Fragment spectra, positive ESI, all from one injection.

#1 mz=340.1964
peaks = [(132.102, 100, "C6H14NO2+"), (86.097, 70, "C5H12N+"), (98.985, 18), (237.124, 15, "C12H17N2O3+"), (109.029, 12, "C6H5O2+"), (114.055, 11, "C5H8NO2+"), (295.150, 10), (81.034, 9, "C5H5O+"), (322.091, 7), (70.066, 7, "C4H8N+"), (276.088, 7), (323.126, 7), (322.133, 6), (225.017, 6), (156.078, 6, "C6H10N3O2+"), (214.088, 5, "C13H12NO2+"), (127.040, 5, "C6H7O3+"), (84.045, 5, "C4H6NO+"), (111.045, 5, "C6H7O2+"), (224.056, 5), (152.072, 4, "C8H10NO2+"), (99.045, 4, "C5H7O2+"), (232.098, 4, "C13H14NO3+"), (225.106, 4), (97.029, 4), (126.056, 4), (69.034, 3), (252.086, 3), (293.116, 3), (294.102, 3), (84.082, 3), (258.079, 3), (304.084, 3), (85.029, 3), (178.087, 3), (322.993, 2)]
Assignment: Ion formula probably C15H26N5O4+. This spectrum alone may not be enough to confirm it. Estimated probability 0.70. RT = 4.0 min.
Structure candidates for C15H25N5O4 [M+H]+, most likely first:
- 0.29 CCC(C)C(N)C(=O)NC(Cc1cnc[nH]1)C(=O)NC(C)C(=O)O
- 0.03 CC(C)CC(N)C(=O)NC(Cc1cnc[nH]1)C(=O)NC(C)C(=O)O
- 0.68 something else

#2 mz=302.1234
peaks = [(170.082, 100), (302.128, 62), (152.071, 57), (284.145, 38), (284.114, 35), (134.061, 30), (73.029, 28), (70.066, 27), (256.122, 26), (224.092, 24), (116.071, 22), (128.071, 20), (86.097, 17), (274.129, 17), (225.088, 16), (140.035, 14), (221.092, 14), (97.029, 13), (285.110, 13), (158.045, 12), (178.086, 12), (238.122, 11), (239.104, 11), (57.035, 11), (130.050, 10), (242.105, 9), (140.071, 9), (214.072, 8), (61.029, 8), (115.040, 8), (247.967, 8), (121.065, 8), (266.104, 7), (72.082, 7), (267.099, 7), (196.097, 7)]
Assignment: Losses from the precursor: H2O to 284.114, C5H8O4 to 170.082. By mass alone: 170.082 C8H12NO3+, 158.045 C6H8NO4+, 152.071 C8H10NO2+, 140.071 C7H10NO2+, 140.035 C6H6NO3+, 130.050 C5H8NO3+, 128.071 C6H10NO2+, 121.065 C8H9O+, 116.071 C5H10NO2+, 115.040 C5H7O3+, 97.029 C5H5O2+, 86.097 C5H12N+, 73.029 C3H5O2+, 72.082 C4H10N+, 70.066 C4H8N+, 61.029 C2H5O2+. No formula scored well. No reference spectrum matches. RT = 4.0 min

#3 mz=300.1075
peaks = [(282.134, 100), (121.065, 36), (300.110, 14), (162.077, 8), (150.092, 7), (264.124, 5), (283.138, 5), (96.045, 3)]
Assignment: Ion formula probably C13H18NO7+. Another ion of the same compound would help confirm this. Some main peaks are unassigned, so the spectrum may be mixed. RT = 4.0 min

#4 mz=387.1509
peaks = [(147.077, 100, "C5H11N2O3+"), (130.050, 72, "C5H8NO3+"), (84.045, 33, "C4H6NO+"), (241.082, 28, "C10H13N2O5+"), (315.051, 18), (102.056, 18, "C4H8NO2+"), (195.077, 17, "C9H11N2O3+"), (101.072, 16, "C4H9N2O+"), (213.088, 16, "C9H13N2O4+"), (256.093, 13, "C10H14N3O5+"), (297.041, 9), (258.109, 8, "C10H16N3O5+"), (167.082, 5, "C8H11N2O2+"), (323.124, 5), (129.066, 5, "C5H9N2O2+"), (240.099, 5, "C10H14N3O4+"), (223.072, 4), (342.168, 3), (253.050, 2)]
Assignment: The ion is C15H23N4O8+. Estimated probability 0.99. RT = 4.0 min.
Structure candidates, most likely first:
- 0.20 Glu-Glu-Gln, NC(=O)CCC(NC(=O)C(CCC(=O)O)NC(=O)C(N)CCC(=O)O)C(=O)O as [M+H-H2O]+
- 0.09 NC(=O)CCC(NC(=O)C(CCC(=O)O)NC(=O)C1CCC(=O)N1)C(=O)O as [M+H]+ (in silico)
- 0.71 something else

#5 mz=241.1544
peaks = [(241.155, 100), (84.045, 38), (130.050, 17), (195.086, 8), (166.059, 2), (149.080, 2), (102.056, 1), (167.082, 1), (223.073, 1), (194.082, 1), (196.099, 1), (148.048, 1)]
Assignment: By mass alone: 130.050 C5H8NO3+, 84.045 C4H6NO+. No formula scored well. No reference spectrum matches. RT = 4.0 min

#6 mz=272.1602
peaks = [(70.066, 100, "C4H8N+"), (169.134, 74, "C9H17N2O+"), (140.071, 29, "C7H10NO2+"), (123.045, 26, "C7H7O2+"), (72.082, 22, "C4H10N+"), (254.113, 20), (183.114, 19, "C9H15N2O2+ loss of C3H7NO2"), (197.129, 18, "C10H17N2O2+ loss of C2H5NO2"), (183.066, 10, "C9H11O4+ loss of C3H11N3"), (175.108, 10, "C7H15N2O3+ loss of C5H7NO"), (128.071, 9, "C6H10NO2+"), (111.092, 8, "C6H11N2+"), (73.029, 6, "C3H5O2+"), (122.061, 6, "C7H8NO+"), (201.124, 6, "C9H17N2O3+ loss of C3H5NO"), (272.158, 6), (95.050, 5, "C6H7O+"), (97.029, 5, "C5H5O2+"), (137.060, 5, "C8H9O2+"), (165.055, 4), (236.090, 4), (126.055, 3), (84.045, 3), (200.051, 3), (81.034, 3), (130.050, 3), (226.119, 3), (144.066, 3), (208.099, 3), (85.029, 3), (194.082, 3), (69.034, 3), (84.081, 3), (100.076, 3), (57.034, 3), (129.075, 2)]
Assignment: Ion formula probably C12H22N3O4+. Another ion of the same compound would help confirm this. Estimated probability 0.70. RT = 4.0 min

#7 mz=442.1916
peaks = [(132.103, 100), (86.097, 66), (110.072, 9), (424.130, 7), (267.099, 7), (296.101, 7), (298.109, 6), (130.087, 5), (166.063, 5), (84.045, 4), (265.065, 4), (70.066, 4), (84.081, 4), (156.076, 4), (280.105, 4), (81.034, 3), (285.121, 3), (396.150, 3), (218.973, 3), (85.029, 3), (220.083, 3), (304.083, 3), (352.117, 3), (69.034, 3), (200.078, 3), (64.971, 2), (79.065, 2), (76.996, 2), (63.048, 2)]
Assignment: By mass alone: 132.103 C6H14NO2+, 130.087 C6H12NO2+, 110.072 C5H8N3+, 86.097 C5H12N+. No formula scored well. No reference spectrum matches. RT = 4.0 min

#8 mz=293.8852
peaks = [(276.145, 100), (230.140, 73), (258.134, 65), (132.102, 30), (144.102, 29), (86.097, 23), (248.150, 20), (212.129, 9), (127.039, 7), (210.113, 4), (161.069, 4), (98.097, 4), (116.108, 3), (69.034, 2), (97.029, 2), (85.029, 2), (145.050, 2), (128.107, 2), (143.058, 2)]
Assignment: By mass alone: 86.097 C5H12N+. No formula scored well. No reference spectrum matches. RT = 4.0 min

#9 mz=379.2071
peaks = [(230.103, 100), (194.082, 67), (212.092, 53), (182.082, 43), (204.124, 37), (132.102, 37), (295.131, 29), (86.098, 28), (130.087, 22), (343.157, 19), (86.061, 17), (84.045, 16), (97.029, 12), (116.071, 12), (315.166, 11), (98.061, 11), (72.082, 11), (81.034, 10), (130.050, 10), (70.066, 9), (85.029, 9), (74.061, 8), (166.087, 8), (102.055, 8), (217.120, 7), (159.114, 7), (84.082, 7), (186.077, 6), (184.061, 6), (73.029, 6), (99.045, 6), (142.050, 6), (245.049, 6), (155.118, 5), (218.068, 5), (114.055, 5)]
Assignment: By mass alone: 159.114 C7H15N2O2+, 142.050 C6H8NO3+, 132.102 C6H14NO2+, 130.087 C6H12NO2+, 130.050 C5H8NO3+, 116.071 C5H10NO2+, 114.055 C5H8NO2+, 102.055 C4H8NO2+, 99.045 C5H7O2+, 98.061 C5H8NO+, 97.029 C5H5O2+, 86.061 C4H8NO+, 85.029 C4H5O2+, 84.082 C5H10N+, 84.045 C4H6NO+, 81.034 C5H5O+, 74.061 C3H8NO+, 73.029 C3H5O2+, 72.082 C4H10N+, 70.066 C4H8N+. No formula scored well. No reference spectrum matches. RT = 4.0 min

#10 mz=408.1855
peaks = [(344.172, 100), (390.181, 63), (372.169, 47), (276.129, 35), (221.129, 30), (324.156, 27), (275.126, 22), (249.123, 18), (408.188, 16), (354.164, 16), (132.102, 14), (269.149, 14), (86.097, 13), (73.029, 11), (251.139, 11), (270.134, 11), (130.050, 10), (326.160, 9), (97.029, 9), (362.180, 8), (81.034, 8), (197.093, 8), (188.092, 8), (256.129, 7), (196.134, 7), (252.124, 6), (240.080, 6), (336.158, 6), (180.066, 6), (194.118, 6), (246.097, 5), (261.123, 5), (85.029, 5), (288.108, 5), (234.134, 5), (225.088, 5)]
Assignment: Losses from the precursor: CH2O2 + H2O to 344.172. By mass alone: 130.050 C5H8NO3+, 97.029 C5H5O2+, 86.097 C5H12N+, 85.029 C4H5O2+, 81.034 C5H5O+, 73.029 C3H5O2+. No formula scored well. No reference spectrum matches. RT = 4.0 min

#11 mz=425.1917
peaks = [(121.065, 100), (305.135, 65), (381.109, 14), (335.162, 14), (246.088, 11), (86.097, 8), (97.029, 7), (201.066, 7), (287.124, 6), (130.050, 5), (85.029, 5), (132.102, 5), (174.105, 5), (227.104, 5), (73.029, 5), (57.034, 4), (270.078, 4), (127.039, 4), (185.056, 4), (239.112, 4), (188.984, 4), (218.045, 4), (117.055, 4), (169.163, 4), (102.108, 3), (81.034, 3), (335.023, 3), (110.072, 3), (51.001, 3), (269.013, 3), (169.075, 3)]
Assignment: By mass alone: 132.102 C6H14NO2+, 130.050 C5H8NO3+, 121.065 C8H9O+, 97.029 C5H5O2+, 86.097 C5H12N+, 85.029 C4H5O2+. No formula scored well. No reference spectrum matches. RT = 4.0 min

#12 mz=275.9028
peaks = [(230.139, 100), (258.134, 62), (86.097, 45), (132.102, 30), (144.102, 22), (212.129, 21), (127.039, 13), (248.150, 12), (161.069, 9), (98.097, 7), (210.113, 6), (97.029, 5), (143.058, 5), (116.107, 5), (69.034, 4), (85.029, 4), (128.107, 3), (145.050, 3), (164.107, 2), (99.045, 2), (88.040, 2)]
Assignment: No formula scored well. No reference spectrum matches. RT = 4.0 min

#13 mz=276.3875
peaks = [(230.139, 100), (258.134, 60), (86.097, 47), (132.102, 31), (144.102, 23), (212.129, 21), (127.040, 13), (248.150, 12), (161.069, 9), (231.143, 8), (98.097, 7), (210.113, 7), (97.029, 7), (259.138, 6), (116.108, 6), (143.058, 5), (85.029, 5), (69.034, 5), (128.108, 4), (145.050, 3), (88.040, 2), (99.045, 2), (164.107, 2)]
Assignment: No formula scored well. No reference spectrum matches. RT = 4.0 min

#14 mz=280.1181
peaks = [(280.120, 100, "C14H18NO5+ precursor"), (148.076, 31, "C9H10NO+"), (166.054, 17), (136.076, 15, "C8H10NO+"), (167.057, 15), (160.076, 12, "C10H10NO+"), (262.092, 11), (86.097, 11, "C5H12N+"), (121.065, 9, "C8H9O+"), (107.050, 7, "C7H7O+"), (178.087, 7, "C10H12NO2+"), (87.101, 6), (97.029, 6, "C5H5O2+"), (216.144, 5), (136.062, 4), (127.040, 4, "C6H7O3+"), (85.029, 4, "C4H5O2+"), (220.099, 4), (84.045, 4, "C4H6NO+"), (244.119, 3), (150.092, 3, "C9H12NO+"), (70.066, 3, "C4H8N+"), (202.087, 3, "C12H12NO2+ loss of C2H6O3"), (168.050, 3), (146.061, 3, "C9H8NO+"), (172.076, 3, "C11H10NO+"), (69.034, 3, "C4H5O+"), (190.087, 3, "C11H12NO2+ loss of C3H6O3"), (130.050, 2, "C5H8NO3+"), (74.025, 2, "C2H4NO2+"), (135.068, 2), (262.131, 2), (96.045, 2, "C5H6NO+"), (156.066, 2, "C7H10NO3+"), (152.033, 2), (216.123, 2)]
Assignment: Ion formula probably C14H18NO5+. Another ion of the same compound would help confirm this. Estimated probability 0.90. RT = 4.0 min

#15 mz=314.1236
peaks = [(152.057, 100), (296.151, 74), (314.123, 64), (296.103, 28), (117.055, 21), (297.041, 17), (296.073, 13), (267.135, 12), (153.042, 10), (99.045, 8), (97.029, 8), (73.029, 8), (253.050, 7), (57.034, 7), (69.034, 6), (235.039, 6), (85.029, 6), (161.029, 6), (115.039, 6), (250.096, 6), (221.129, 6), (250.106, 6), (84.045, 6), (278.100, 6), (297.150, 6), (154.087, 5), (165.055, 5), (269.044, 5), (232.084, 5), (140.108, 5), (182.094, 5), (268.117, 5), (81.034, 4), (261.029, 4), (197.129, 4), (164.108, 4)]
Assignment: By mass alone: 154.087 C8H12NO2+, 140.108 C8H14NO+, 117.055 C5H9O3+, 115.039 C5H7O3+, 99.045 C5H7O2+, 97.029 C5H5O2+, 85.029 C4H5O2+, 84.045 C4H6NO+, 73.029 C3H5O2+, 69.034 C4H5O+, 57.034 C3H5O+. No formula scored well. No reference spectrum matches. RT = 4.0 min

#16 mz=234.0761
peaks = [(188.129, 100), (140.035, 100, "C6H6NO3+ loss of C6H6O"), (188.072, 83, "C11H10NO2+ loss of CH2O2"), (86.097, 61), (87.100, 47), (216.067, 38, "C12H10NO3+ loss of H2O"), (234.077, 37, "C12H12NO4+ precursor"), (216.124, 19), (216.161, 17), (102.056, 16, "C4H8NO2+"), (97.029, 15, "C5H5O2+"), (122.024, 15, "C6H4NO2+"), (206.083, 13, "C11H12NO3+ loss of CO"), (188.092, 13), (95.050, 12, "C6H7O+"), (112.040, 11, "C5H6NO2+"), (216.087, 11), (205.074, 8), (142.123, 8), (130.050, 7, "C5H8NO3+"), (81.034, 7, "C5H5O+"), (84.045, 7, "C4H6NO+"), (90.056, 7), (156.077, 6), (69.034, 6, "C4H5O+"), (70.066, 6, "C4H8N+"), (204.066, 5, "C11H10NO3+ loss of CH2O"), (143.059, 5), (74.061, 5), (170.119, 5), (110.072, 5), (126.055, 4, "C6H8NO2+"), (144.102, 4), (120.066, 4), (170.082, 4), (127.039, 4)]
Assignment: The ion is C12H12NO4+. Estimated probability 0.99. RT = 4.0 min

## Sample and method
Source given for the study: cereal vinegar sediment (food)
MS platform: Q Exactive HF-X
Extract: 80% methanol
Material: cereal vinegar sediment
Method: positive mode, HSS T3, Q Exactive HF-X
Dataset: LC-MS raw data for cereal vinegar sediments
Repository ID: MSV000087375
